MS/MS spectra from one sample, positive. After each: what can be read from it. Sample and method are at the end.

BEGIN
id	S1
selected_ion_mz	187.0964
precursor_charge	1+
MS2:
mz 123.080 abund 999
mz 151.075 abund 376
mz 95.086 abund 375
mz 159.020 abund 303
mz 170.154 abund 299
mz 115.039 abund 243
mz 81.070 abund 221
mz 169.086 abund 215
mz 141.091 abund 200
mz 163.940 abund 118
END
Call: C9H15O4+; most likely C9H14O4 as [M+H]+. No structure assigned. (p = 0.78). RT 93 s.
Peak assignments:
169.086 C9H13O3+ loss of H2O
151.075 C9H11O2+ loss of 2 H2O
141.091 C8H13O2+ loss of CH2O2
123.080 C8H11O+ loss of CH2O2 + H2O
115.039 C5H7O3+ loss of C4H8O
95.086 C7H11+ loss of C2H4O4
81.070 C6H9+

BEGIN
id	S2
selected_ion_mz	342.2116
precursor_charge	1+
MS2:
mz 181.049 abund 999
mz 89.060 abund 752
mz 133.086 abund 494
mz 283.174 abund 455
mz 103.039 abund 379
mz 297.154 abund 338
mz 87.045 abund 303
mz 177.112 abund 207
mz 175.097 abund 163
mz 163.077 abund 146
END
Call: Best ion formula, uncertain: C14H32NO8+. (p = 0.67). RT 93 s.
Peak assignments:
297.154 C12H25O8+ loss of C2H7N
283.174 C12H27O7+ loss of C2H5NO
181.049 C9H9O4+
177.112 C8H17O4+
175.097 C8H15O4+
103.039 C4H7O3+
89.060 C4H9O2+
87.045 C4H7O2+

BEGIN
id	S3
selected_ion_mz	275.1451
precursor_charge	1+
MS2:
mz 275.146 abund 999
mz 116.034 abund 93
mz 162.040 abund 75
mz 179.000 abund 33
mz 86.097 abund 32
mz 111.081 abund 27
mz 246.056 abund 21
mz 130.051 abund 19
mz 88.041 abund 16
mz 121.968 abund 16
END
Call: No confident formula. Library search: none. RT 94 s.

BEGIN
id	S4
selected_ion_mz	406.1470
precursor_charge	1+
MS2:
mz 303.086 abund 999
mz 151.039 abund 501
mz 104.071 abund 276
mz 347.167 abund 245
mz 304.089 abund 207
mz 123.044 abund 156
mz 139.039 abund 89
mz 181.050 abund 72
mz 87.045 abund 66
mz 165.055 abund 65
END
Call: C20H24NO8+; most likely C20H23NO8 as [M+H]+. No structure assigned. (p = 0.75). RT 95 s.
Peak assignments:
303.086 C16H15O6+
181.050 C9H9O4+
165.055 C9H9O3+
151.039 C8H7O3+
139.039 C7H7O3+
123.044 C7H7O2+
104.071 C4H10NO2+
87.045 C4H7O2+
Chance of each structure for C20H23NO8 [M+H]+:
O=C(O)CCCNCc1c(O)cc(O)c2c1OC(c1ccc(O)c(O)c1)C(O)C2 (in silico): 14%
other: 86%

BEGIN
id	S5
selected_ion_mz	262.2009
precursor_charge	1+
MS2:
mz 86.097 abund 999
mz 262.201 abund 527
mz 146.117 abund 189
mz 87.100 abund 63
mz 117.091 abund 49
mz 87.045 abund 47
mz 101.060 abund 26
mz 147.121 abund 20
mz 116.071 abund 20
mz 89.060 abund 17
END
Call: C13H28NO4+; most likely C13H27NO4 as [M+H]+. No structure assigned. (p = 0.80). RT 95 s.
Peak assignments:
262.201 C13H28NO4+ precursor
146.117 C7H16NO2+
117.091 C6H13O2+
87.045 C4H7O2+
86.097 C5H12N+

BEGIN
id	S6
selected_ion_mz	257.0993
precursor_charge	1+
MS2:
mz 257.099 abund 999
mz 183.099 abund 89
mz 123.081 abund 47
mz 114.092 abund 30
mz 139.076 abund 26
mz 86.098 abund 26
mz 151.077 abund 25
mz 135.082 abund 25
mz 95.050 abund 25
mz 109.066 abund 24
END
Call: Losses from the precursor: C2H2O3 to 183.099. No confident formula. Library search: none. RT 95 s.

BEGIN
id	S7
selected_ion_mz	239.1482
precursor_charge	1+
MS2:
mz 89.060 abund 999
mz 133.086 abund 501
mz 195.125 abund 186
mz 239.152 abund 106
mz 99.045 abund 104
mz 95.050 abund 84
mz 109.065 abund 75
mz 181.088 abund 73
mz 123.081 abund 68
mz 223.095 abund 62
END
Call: Tentatively pentaethylene glycol, OCCOCCOCCOCCOCCO or a related isomer (C10H22O6, [M+H]+). A better scan would help confirm this. (p = 0.54). RT 96 s.
Peak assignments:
239.152 C10H23O6+ precursor
123.081 C8H11O+
109.065 C7H9O+
99.045 C5H7O2+
95.050 C6H7O+
89.060 C4H9O2+
Chance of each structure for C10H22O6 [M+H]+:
pentaethylene glycol, OCCOCCOCCOCCOCCO: 38%
other: 62%

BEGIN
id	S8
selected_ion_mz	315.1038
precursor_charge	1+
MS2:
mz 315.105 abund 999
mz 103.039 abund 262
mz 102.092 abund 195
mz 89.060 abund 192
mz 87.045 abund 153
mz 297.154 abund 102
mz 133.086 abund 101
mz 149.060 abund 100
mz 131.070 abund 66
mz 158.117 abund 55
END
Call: Best ion formula, uncertain: C12H20NaO8+. The call may need more than this one scan. (p = 0.66). RT 97 s.
Peak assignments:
315.105 C12H20NaO8+ precursor
149.060 C9H9O2+
131.070 C6H11O3+
103.039 C4H7O3+
89.060 C4H9O2+
87.045 C4H7O2+

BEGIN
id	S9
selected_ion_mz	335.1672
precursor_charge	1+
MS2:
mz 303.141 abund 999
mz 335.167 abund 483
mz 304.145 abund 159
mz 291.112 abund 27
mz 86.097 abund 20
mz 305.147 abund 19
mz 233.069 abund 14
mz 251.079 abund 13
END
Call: C13H28NaO8+; most likely C13H28O8 as [M+Na]+. No structure assigned. Another ion of the same compound would help confirm this. (p = 0.70). RT 100 s.
Peak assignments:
335.167 C13H28NaO8+ precursor
303.141 C12H24NaO7+ loss of CH4O

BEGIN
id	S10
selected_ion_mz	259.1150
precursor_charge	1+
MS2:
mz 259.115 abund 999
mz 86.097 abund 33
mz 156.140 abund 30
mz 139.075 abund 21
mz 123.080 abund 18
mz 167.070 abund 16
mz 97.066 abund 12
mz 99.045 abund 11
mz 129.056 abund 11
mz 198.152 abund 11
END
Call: No confident formula. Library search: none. RT 101 s.

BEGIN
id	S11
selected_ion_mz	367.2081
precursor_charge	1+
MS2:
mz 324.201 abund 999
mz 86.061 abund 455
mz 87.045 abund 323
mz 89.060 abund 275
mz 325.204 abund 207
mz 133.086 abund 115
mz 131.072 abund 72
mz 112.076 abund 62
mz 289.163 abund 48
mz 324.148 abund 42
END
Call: Fragments with one fitting formula: 89.060 C4H9O2+, 87.045 C4H7O2+, 86.061 C4H8NO+. Possible markers: 89.060 (polyethylene glycol unit). No confident formula. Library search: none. RT 102 s.

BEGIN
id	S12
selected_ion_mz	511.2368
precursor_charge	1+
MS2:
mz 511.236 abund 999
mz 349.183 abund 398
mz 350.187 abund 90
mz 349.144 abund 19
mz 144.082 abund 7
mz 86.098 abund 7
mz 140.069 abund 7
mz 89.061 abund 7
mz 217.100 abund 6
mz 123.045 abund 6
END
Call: C20H40NaO13+; most likely C20H40O13 as [M+Na]+. No structure assigned. Class: Organooxygen compounds. Another ion of the same compound would help confirm this. (p = 0.80). RT 102 s.
Peak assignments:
511.236 C20H40NaO13+ precursor
349.183 C14H30NaO8+

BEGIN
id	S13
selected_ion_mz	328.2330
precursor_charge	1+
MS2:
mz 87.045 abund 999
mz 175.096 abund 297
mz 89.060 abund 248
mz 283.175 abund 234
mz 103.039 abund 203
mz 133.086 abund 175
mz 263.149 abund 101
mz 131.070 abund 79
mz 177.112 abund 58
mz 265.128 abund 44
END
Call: C14H34NO7+; most likely C14H30O7 as [M+NH4]+. No structure assigned. Class: Organooxygen compounds. (p = 0.77). RT 103 s.
Peak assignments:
283.175 C12H27O7+ loss of C2H7N
177.112 C8H17O4+
175.096 C8H15O4+
131.070 C6H11O3+
103.039 C4H7O3+
89.060 C4H9O2+
87.045 C4H7O2+
Chance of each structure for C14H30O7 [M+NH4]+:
CCOCCOCCOCCOCCOCCOCCO: 30%
2-[2-[2-[2-(2,2-diethoxyethoxy)ethoxy]ethoxy]ethoxy]ethanol, CCOC(COCCOCCOCCOCCO)OCC: 3%
other: 67%

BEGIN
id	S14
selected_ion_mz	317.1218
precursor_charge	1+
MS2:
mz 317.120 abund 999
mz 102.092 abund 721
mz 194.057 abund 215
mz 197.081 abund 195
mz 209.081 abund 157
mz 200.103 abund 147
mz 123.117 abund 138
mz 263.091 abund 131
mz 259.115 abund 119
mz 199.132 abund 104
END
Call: Losses from the precursor: 3 H2O to 263.091. Fragments with one fitting formula: 123.117 C9H15+, 102.092 C5H12NO+. No confident formula. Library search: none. RT 105 s.

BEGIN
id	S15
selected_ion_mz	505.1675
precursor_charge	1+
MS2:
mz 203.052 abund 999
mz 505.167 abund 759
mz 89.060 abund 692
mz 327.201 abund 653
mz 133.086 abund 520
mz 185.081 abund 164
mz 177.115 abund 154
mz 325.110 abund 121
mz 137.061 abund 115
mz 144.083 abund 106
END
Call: [M+Na]+ of C23H30O11; probably Hovetrichoside A, COc1cc(C(CO)C(OC2OC(CO)C(O)C(O)C2O)c2ccc(O)c(OC)c2)ccc1O or a near isomer. Class: Stilbenes. (p = 0.86). RT 105 s.
Peak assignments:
505.167 C23H30NaO11+ precursor
325.110 C10H22NaO10+
203.052 C6H12NaO6+
185.081 C9H13O4+
89.060 C4H9O2+
Chance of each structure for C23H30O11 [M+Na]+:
Hovetrichoside A, COc1cc(C(CO)C(OC2OC(CO)C(O)C(O)C2O)c2ccc(O)c(OC)c2)ccc1O: 24%
other: 76%

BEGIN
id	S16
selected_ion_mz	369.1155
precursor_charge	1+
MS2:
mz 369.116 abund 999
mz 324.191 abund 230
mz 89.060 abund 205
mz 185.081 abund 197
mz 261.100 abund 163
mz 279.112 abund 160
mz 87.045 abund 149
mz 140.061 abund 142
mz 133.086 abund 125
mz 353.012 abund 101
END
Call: Fragments with one fitting formula: 89.060 C4H9O2+, 87.045 C4H7O2+. Possible markers: 89.060 (polyethylene glycol unit). No confident formula. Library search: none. RT 106 s.

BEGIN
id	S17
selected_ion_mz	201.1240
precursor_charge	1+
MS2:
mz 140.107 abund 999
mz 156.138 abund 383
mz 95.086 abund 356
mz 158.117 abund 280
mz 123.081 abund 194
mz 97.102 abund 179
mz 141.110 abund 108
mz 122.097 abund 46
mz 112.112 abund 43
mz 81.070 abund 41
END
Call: Best ion formula, uncertain: C9H17N2O3+. A better scan would help confirm this. (p = 0.79). RT 106 s.
Peak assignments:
158.117 C8H16NO2+ loss of HNCO
140.107 C8H14NO+ loss of CH3NO2
123.081 C8H11O+ loss of CH6N2O2
122.097 C8H12N+ loss of CH5NO3
112.112 C7H14N+ loss of C2H3NO3
97.102 C7H13+
95.086 C7H11+
81.070 C6H9+

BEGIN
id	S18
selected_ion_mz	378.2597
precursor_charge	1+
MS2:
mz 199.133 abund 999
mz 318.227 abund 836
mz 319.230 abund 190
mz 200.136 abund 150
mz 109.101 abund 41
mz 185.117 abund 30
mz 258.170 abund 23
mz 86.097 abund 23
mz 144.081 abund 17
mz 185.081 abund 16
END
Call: Ranked ion formulas (unconfirmed): C17H36N3O6+ (score 0.12, explains 74%). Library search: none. RT 106 s.

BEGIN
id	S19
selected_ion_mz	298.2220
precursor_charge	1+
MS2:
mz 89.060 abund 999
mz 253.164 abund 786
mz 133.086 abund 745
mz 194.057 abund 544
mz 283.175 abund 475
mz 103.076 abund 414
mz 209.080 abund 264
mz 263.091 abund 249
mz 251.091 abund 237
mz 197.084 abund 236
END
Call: C13H32NO6+; most likely C13H28O6 as [M+NH4]+. No structure assigned. (p = 0.79). RT 107 s.
Peak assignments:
253.164 C11H25O6+ loss of C2H7N
103.076 C5H11O2+
89.060 C4H9O2+

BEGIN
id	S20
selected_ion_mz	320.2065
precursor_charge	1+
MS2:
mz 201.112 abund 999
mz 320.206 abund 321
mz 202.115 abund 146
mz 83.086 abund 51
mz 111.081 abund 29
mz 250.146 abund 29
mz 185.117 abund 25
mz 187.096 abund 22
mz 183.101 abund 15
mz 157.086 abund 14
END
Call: Best ion formula, uncertain: C15H30NO6+. Another ion of the same compound would help confirm this. (p = 0.78). RT 107 s.
Peak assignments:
320.206 C15H30NO6+ precursor
201.112 C10H17O4+
83.086 C6H11+

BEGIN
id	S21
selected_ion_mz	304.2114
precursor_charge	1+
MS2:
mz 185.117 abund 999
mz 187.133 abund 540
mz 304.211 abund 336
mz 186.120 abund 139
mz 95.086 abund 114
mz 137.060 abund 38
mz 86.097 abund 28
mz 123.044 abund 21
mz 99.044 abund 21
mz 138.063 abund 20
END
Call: Best ion formula, uncertain: C15H30NO5+. A better scan would help confirm this. (p = 0.62). RT 109 s.
Peak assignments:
304.211 C15H30NO5+ precursor
187.133 C10H19O3+
185.117 C10H17O3+
95.086 C7H11+

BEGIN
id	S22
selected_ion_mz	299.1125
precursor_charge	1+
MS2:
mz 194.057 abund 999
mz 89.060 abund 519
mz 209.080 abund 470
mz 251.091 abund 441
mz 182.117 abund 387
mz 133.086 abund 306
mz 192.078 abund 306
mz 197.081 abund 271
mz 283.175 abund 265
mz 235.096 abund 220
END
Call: C14H19O7+; most likely C14H18O7 as [M+H]+. No structure assigned. (p = 0.81). RT 111 s.
Peak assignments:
251.091 C13H15O5+ loss of CH4O2
235.096 C13H15O4+ loss of CH2O2 + H2O
209.080 C11H13O4+ loss of C3H6O3
197.081 C10H13O4+
194.057 C10H10O4+•
192.078 C11H12O3+•
89.060 C4H9O2+

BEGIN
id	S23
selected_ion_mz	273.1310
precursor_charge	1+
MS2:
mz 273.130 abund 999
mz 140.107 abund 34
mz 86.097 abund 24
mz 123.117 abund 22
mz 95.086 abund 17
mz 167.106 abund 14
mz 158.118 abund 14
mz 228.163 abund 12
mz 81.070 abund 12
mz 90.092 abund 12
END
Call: Fragments with one fitting formula: 123.117 C9H15+, 95.086 C7H11+, 90.092 C4H12NO+, 86.097 C5H12N+, 81.070 C6H9+. Possible markers: 86.097 (leucine or isoleucine immonium). No confident formula. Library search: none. RT 111 s.

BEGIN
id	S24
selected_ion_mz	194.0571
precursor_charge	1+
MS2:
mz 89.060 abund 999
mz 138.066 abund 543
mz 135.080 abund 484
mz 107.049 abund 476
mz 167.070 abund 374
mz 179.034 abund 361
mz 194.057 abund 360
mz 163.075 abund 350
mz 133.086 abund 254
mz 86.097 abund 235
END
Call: Fragments with one fitting formula: 138.066 C6H8N3O+, 89.060 C4H9O2+, 86.097 C5H12N+. Possible markers: 89.060 (polyethylene glycol unit), 86.097 (leucine or isoleucine immonium). No confident formula. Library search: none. RT 112 s.

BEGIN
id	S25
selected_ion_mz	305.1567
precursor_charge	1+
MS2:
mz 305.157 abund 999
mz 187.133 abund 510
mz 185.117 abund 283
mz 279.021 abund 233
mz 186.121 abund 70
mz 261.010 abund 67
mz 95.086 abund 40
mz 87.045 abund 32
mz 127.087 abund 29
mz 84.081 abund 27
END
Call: Likely Hexaethylene glycol, OCCOCCOCCOCCOCCOCCO (C12H26O7, [M+Na]+). Class: Organooxygen compounds. Another ion of the same compound would help confirm this. (p = 0.81). RT 114 s.
Peak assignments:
305.157 C12H26NaO7+ precursor
187.133 C10H19O3+
185.117 C10H17O3+
95.086 C7H11+
87.045 C4H7O2+

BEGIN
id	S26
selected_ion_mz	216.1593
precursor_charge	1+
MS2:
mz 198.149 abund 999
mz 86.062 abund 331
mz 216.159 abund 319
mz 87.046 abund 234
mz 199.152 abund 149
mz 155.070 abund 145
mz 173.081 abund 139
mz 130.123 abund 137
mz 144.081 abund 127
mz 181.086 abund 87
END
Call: C11H22NO3+; most likely C11H21NO3 as [M+H]+. No structure assigned. A better scan would help confirm this. (p = 0.88). RT 114 s.
Peak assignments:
216.159 C11H22NO3+ precursor
198.149 C11H20NO2+ loss of H2O
130.123 C7H16NO+ loss of C4H6O2

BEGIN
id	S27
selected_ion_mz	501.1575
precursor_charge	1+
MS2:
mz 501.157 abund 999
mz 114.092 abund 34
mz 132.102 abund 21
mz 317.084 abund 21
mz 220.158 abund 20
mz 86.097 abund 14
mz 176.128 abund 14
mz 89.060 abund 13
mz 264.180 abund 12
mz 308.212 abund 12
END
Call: Fragments with one fitting formula: 89.060 C4H9O2+, 86.097 C5H12N+. Possible markers: 89.060 (polyethylene glycol unit), 86.097 (leucine or isoleucine immonium). No confident formula. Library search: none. RT 114 s.

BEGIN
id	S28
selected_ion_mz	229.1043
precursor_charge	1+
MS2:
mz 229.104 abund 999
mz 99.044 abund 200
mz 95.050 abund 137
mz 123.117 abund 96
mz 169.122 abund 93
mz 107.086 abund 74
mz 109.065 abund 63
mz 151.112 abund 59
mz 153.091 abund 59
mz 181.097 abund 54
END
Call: Best ion formula, uncertain: C9H18NaO5+. The call may need more than this one scan. (p = 0.68). RT 115 s.
Peak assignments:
229.104 C9H18NaO5+ precursor
153.091 C9H13O2+ loss of H5NaO3
109.065 C7H9O+
107.086 C8H11+
99.044 C5H7O2+
95.050 C6H7O+

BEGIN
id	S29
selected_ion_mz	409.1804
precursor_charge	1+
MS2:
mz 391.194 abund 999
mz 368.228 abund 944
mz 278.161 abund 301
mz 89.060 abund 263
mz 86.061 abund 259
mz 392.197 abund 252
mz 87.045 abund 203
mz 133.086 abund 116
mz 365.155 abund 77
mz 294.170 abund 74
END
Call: Fragments with one fitting formula: 89.060 C4H9O2+, 87.045 C4H7O2+, 86.061 C4H8NO+. Possible markers: 89.060 (polyethylene glycol unit). No confident formula. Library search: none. RT 115 s.

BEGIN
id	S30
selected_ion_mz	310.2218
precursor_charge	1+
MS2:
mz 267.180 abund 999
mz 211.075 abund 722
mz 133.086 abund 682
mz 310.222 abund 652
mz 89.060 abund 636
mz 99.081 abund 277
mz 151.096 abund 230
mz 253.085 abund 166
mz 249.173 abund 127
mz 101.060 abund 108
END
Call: Best ion formula, uncertain: C14H32NO6+. (p = 0.66). RT 115 s.
Peak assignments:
310.222 C14H32NO6+ precursor
267.180 C12H27O6+ loss of C2H5N
151.096 C6H15O4+
101.060 C5H9O2+
99.081 C6H11O+
89.060 C4H9O2+

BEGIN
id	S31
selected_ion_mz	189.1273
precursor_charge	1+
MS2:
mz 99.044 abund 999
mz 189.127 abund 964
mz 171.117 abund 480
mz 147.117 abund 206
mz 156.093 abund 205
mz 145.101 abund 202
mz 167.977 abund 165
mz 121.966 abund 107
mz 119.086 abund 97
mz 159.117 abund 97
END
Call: Best ion formula, uncertain: C13H17O+. RT 115 s.

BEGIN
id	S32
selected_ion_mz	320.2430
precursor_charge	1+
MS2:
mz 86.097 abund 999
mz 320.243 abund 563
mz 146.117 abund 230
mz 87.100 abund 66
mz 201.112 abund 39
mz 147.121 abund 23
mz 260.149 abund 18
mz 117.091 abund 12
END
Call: Fragments with one fitting formula: 86.097 C5H12N+. Possible markers: 86.097 (leucine or isoleucine immonium). Ranked ion formulas (unconfirmed): C16H34NO5+ (score 0.68, explains 68%). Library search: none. RT 116 s.

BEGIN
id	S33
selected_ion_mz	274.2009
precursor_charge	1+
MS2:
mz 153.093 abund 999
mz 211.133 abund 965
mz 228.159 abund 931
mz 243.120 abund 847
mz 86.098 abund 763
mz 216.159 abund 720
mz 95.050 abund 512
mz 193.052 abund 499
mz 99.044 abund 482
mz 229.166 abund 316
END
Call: Losses from the precursor: C2H6O to 228.159. Fragments with one fitting formula: 99.044 C5H7O2+. No confident formula. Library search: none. RT 116 s.

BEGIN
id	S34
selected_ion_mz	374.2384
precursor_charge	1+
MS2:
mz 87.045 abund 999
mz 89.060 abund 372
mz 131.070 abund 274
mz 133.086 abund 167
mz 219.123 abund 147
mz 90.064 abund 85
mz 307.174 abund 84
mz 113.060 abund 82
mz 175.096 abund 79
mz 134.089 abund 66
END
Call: Fragments with one fitting formula: 113.060 C6H9O2+, 89.060 C4H9O2+, 87.045 C4H7O2+. Possible markers: 89.060 (polyethylene glycol unit). No confident formula. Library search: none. RT 118 s.

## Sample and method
Listed for the study as a whole: Homo sapiens, environmental samples
Acquired on: Orbitrap (Q-Exactive)
Study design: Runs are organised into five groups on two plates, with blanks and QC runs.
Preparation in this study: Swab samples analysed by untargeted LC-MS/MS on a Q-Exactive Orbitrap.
Sample: material: swab
